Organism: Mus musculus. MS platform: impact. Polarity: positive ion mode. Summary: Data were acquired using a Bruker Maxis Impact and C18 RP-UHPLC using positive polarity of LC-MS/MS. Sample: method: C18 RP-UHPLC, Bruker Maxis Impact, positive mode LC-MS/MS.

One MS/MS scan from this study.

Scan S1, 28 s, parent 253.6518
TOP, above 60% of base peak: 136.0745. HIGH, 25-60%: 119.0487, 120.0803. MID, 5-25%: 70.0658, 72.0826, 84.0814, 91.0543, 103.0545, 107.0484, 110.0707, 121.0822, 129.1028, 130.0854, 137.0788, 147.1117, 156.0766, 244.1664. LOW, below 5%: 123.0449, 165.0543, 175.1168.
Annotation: No formula scored well. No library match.
